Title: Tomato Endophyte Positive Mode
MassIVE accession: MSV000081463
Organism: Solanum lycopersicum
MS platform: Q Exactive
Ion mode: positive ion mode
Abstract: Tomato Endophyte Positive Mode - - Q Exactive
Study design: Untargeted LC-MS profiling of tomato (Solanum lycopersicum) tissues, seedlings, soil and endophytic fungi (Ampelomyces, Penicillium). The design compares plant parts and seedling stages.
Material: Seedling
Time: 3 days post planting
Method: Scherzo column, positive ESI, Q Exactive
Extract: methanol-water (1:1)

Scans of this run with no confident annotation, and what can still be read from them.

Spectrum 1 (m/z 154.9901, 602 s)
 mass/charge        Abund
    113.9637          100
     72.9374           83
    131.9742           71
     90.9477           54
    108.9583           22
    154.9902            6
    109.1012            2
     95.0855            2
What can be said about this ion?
Reads as inorganic or metal-containing ion.

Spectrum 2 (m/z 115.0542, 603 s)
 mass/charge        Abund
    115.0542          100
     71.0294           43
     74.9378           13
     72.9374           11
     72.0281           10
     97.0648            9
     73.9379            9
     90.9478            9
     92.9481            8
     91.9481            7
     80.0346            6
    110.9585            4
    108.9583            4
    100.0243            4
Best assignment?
The ion is C9H7+. Possibly formed in the source.

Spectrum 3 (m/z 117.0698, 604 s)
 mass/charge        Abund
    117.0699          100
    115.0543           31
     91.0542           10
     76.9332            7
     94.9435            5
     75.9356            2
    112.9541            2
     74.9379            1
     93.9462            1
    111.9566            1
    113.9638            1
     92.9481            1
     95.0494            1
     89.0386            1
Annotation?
The ion is C9H9+.

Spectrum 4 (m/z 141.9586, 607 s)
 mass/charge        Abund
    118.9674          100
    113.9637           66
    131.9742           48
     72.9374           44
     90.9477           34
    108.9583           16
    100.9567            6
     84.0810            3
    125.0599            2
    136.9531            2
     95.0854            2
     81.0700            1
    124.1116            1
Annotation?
Reads as inorganic or metal-containing ion.

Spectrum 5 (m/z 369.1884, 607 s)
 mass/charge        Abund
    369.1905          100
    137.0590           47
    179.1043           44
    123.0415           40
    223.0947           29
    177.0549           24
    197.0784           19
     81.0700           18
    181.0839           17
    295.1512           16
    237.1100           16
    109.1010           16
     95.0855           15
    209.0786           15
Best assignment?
Ion formula probably C17H30NaO7+. This ion alone may not settle the call.
Peaks:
  81.0700 = C6H9+
  95.0855 = C7H11+
  109.1010 = C8H13+
  123.0415 = C5H8NaO2+
  137.0590 = C8H9O2+
  177.0549 = C10H9O3+
  179.1043 = C9H16NaO2+
  181.0839 = C8H14NaO3+
  197.0784 = C8H14NaO4+
  209.0786 = C9H14NaO4+
  223.0947 = C10H16NaO4+
  237.1100 = C11H18NaO4+
  295.1512 = C14H24NaO5+
  369.1905 = C17H30NaO7+ (precursor)

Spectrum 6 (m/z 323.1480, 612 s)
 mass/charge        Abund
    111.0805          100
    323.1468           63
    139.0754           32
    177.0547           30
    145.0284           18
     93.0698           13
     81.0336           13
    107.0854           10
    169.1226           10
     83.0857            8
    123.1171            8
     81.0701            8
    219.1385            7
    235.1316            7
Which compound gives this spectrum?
Ion formula probably C15H24NaO6+. This scan alone may not settle the call.
Peaks:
  81.0336 = C5H5O+
  81.0701 = C6H9+
  83.0857 = C6H11+
  93.0698 = C7H9+
  107.0854 = C8H11+
  111.0805 = C7H11O+
  123.1171 = C9H15+
  139.0754 = C8H11O2+
  145.0284 = C9H5O2+
  169.1226 = C10H17O2+
  177.0547 = C10H9O3+
  219.1385 = C14H19O2+
  235.1316 = C12H20NaO3+
  323.1468 = C15H24NaO6+ (precursor)

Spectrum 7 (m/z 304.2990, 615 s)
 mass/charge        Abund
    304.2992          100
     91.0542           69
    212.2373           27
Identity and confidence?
Benzododecinium, CCCCCCCCCCCC[N+](C)(C)Cc1ccccc1 or a close isomer (C21H38N, [M]+). Likely class: Benzene and substituted derivatives.
Peaks:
  91.0542 = C7H7+
  212.2373 = C14H30N+
  304.2992 = C21H38N+ (precursor)
Ranked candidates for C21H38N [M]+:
  Benzododecinium, CCCCCCCCCCCC[N+](C)(C)Cc1ccccc1: 0.97
  other: 0.03

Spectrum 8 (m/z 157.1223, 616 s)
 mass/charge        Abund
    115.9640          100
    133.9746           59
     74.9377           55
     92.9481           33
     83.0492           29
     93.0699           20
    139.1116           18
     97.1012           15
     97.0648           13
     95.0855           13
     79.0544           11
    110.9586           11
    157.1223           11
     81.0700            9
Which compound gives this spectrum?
The ion is C9H17O2+. This scan alone may not settle the call. Much of the strong signal is not assigned to this ion.

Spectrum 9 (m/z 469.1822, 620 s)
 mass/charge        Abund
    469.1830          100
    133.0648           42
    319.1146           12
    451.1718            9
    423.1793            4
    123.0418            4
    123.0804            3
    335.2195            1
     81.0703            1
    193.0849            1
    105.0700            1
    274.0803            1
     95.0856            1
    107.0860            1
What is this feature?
Ion formula probably C24H30NaO8+. This scan alone may not settle the call.
Peaks:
  123.0418 = C5H8NaO2+
  123.0804 = C8H11O+
  133.0648 = C9H9O+
  319.1146 = C15H20NaO6+
  423.1793 = C23H28NaO6+
  451.1718 = C24H28NaO7+
  469.1830 = C24H30NaO8+ (precursor)

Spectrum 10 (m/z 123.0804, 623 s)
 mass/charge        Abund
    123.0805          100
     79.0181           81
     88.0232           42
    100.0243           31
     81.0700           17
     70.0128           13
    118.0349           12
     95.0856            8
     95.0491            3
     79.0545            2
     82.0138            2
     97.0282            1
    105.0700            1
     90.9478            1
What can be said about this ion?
Ion C8H11O+, likely [M+H]+ of C8H10O; structure open.

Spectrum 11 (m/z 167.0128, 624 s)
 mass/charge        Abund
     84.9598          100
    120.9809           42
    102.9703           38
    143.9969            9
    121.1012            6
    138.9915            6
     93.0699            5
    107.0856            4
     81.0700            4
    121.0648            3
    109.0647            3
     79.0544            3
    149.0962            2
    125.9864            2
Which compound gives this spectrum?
Reads as inorganic or metal-containing ion.

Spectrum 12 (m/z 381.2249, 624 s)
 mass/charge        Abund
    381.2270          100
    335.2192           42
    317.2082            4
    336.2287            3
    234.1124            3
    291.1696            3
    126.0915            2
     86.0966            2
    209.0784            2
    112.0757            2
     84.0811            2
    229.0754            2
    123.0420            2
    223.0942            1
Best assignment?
Ion formula probably C19H34NaO6+. This ion alone may not settle the call.
Peaks:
  209.0784 = C9H14NaO4+
  317.2082 = C18H30NaO3+
  335.2192 = C18H32NaO4+
  381.2270 = C19H34NaO6+ (precursor)

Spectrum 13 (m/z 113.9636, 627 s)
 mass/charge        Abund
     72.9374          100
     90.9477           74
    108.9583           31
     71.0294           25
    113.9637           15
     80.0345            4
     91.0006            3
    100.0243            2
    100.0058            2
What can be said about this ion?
Probably not a sample metabolite as such: iron adduct ion, FeC2H4NO+.

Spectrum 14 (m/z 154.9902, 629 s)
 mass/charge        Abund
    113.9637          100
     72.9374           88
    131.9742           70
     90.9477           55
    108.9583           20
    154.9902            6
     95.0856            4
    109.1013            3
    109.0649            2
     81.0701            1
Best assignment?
Reads as inorganic or metal-containing ion.

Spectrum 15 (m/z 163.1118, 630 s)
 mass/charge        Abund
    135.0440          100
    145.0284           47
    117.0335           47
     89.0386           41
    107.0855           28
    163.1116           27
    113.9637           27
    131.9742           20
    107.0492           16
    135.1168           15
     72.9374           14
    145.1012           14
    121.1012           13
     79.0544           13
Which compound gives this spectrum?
The ion is C11H15O+. Possibly formed in the source.

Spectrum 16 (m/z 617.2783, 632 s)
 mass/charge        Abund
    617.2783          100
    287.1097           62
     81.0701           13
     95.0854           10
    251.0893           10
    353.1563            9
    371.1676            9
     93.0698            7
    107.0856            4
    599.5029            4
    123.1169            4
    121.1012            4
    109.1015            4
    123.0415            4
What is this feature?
Ion formula probably C27H46NaO14+. This ion alone may not settle the call.
Peaks:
  81.0701 = C6H9+
  93.0698 = C7H9+
  95.0854 = C7H11+
  107.0856 = C8H11+
  109.1015 = C8H13+
  121.1012 = C9H13+
  123.0415 = C5H8NaO2+
  123.1169 = C9H15+
  251.0893 = C11H16NaO5+
  287.1097 = C11H20NaO7+
  353.1563 = C16H26NaO7+
  371.1676 = C16H28NaO8+
  617.2783 = C27H46NaO14+ (precursor)

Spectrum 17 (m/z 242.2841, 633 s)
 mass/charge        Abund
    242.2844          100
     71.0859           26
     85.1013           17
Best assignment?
The ion is C16H36N+. Likely class: Organonitrogen compounds.
Peaks:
  71.0859 = C5H11+
  85.1013 = C6H13+
  242.2844 = C16H36N+ (precursor)

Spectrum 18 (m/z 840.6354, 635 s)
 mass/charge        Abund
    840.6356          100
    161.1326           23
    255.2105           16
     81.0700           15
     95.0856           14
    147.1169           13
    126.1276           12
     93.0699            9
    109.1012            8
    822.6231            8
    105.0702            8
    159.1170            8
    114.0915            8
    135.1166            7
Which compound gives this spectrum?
Mass differences fit H2O to 822.6231. Small ions: 161.1326 C12H17+, 159.1170 C12H15+, 147.1169 C11H15+, 135.1166 C10H15+, 126.1276 C8H16N+, 114.0915 C6H12NO+, 109.1012 C8H13+, 105.0702 C8H9+, 95.0856 C7H11+, 93.0699 C7H9+, 81.0700 C6H9+.

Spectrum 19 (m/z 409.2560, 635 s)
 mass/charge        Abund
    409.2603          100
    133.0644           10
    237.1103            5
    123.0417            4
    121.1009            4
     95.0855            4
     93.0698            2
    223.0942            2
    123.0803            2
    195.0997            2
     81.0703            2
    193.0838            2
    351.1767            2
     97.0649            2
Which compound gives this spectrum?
Ranked ion formulas (unconfirmed): C21H36F3O4+ (100% of fragment height). Small ions: 121.1009 C9H13+, 97.0649 C6H9O+, 95.0855 C7H11+, 93.0698 C7H9+, 81.0703 C6H9+.

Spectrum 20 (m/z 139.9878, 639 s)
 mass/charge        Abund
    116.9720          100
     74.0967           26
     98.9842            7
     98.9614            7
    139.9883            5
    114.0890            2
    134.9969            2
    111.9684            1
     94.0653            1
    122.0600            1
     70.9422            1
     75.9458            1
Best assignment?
Reads as inorganic or metal-containing ion.

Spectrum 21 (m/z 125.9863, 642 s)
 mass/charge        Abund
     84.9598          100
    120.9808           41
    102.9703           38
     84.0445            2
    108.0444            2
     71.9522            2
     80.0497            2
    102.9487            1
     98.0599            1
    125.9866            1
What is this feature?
Probably not a sample metabolite as such: calcium adduct ion, CaC3H4NO2+.

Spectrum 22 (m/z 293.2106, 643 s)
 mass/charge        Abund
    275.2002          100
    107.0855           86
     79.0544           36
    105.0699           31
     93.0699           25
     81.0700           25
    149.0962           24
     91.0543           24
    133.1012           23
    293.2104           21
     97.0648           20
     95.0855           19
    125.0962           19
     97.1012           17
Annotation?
Probably FA 18:4;O, C18H28O3, as [M+H]+.
Peaks:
  79.0544 = C6H7+
  81.0700 = C6H9+
  91.0543 = C7H7+
  93.0699 = C7H9+
  95.0855 = C7H11+
  97.0648 = C6H9O+
  97.1012 = C7H13+
  105.0699 = C8H9+
  107.0855 = C8H11+
  125.0962 = C8H13O+
  133.1012 = C10H13+
  149.0962 = C10H13O+
  275.2002 = C18H27O2+
  293.2104 = C18H29O3+ (precursor)

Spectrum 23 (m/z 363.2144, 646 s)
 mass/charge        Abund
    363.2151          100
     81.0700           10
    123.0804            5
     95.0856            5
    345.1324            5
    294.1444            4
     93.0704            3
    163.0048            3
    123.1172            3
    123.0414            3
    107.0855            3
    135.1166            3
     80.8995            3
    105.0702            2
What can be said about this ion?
Ion formula probably C19H32NaO5+. This ion alone may not settle the call.
Peaks:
  81.0700 = C6H9+
  93.0704 = C7H9+
  95.0856 = C7H11+
  105.0702 = C8H9+
  107.0855 = C8H11+
  123.0414 = C5H8NaO2+
  123.0804 = C8H11O+
  123.1172 = C9H15+
  135.1166 = C10H15+
  363.2151 = C19H32NaO5+ (precursor)

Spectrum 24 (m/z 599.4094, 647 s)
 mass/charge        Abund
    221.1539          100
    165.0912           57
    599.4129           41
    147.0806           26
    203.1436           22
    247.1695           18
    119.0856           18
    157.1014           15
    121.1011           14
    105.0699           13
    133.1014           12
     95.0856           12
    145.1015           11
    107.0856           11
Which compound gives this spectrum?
Ion formula probably C40H55O4+.
Peaks:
  95.0856 = C7H11+
  105.0699 = C8H9+
  107.0856 = C8H11+
  119.0856 = C9H11+
  121.1011 = C9H13+
  133.1014 = C10H13+
  145.1015 = C11H13+
  147.0806 = C10H11O+
  157.1014 = C12H13+
  165.0912 = C10H13O2+
  203.1436 = C14H19O+
  221.1539 = C14H21O2+
  247.1695 = C16H23O2+
  599.4129 = C40H55O4+ (precursor)

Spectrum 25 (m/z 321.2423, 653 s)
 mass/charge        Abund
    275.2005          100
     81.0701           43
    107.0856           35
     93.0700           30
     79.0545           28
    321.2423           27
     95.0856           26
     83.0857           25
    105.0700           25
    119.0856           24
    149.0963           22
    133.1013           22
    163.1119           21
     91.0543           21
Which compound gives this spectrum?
Tentatively the lipid FA 18:4;O ethyl ester (C20H32O3, [M+H]+).
Peaks:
  79.0545 = C6H7+
  81.0701 = C6H9+
  83.0857 = C6H11+
  91.0543 = C7H7+
  93.0700 = C7H9+
  95.0856 = C7H11+
  105.0700 = C8H9+
  107.0856 = C8H11+
  119.0856 = C9H11+
  133.1013 = C10H13+
  149.0963 = C10H13O+
  163.1119 = C11H15O+
  275.2005 = C18H27O2+
  321.2423 = C20H33O3+ (precursor)

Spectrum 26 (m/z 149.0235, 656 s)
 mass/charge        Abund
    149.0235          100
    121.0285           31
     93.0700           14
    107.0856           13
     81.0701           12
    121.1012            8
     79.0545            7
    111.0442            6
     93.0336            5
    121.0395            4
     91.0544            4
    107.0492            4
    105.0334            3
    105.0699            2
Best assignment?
The ion is C8H5O3+.

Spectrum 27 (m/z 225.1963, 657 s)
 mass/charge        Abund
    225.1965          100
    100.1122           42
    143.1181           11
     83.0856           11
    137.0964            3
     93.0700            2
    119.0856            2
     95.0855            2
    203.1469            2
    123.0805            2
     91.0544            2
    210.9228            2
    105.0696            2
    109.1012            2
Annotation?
Tentatively Dicyclohexylurea, O=C(NC1CCCCC1)NC1CCCCC1 (C13H24N2O, [M+H]+).
Peaks:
  83.0856 = C6H11+
  91.0544 = C7H7+
  93.0700 = C7H9+
  95.0855 = C7H11+
  100.1122 = C6H14N+
  105.0696 = C8H9+
  109.1012 = C8H13+
  119.0856 = C9H11+
  123.0805 = C8H11O+
  137.0964 = C9H13O+
  143.1181 = C7H15N2O+
  225.1965 = C13H25N2O+ (precursor)
Ranked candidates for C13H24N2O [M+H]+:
  Dicyclohexylurea, O=C(NC1CCCCC1)NC1CCCCC1: 0.69
  other: 0.31

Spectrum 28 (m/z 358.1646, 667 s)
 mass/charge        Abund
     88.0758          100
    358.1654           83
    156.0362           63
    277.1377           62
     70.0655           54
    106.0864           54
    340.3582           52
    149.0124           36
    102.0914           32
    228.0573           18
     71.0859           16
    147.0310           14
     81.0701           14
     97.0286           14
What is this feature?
Small ions: 106.0864 C4H12NO2+, 102.0914 C5H12NO+, 97.0286 C5H5O2+, 88.0758 C4H10NO+, 81.0701 C6H9+, 71.0859 C5H11+, 70.0655 C4H8N+.

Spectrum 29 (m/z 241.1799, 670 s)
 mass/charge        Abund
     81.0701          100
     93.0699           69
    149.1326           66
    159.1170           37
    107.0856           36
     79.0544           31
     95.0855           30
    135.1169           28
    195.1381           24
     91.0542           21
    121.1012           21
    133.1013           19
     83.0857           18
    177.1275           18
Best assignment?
Tentatively the lipid FA 12:2;O ethyl ester (C14H24O3, [M+H]+).
Peaks:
  79.0544 = C6H7+
  81.0701 = C6H9+
  83.0857 = C6H11+
  91.0542 = C7H7+
  93.0699 = C7H9+
  95.0855 = C7H11+
  107.0856 = C8H11+
  121.1012 = C9H13+
  135.1169 = C10H15+
  149.1326 = C11H17+
  159.1170 = C12H15+
  177.1275 = C12H17O+
  195.1381 = C12H19O2+
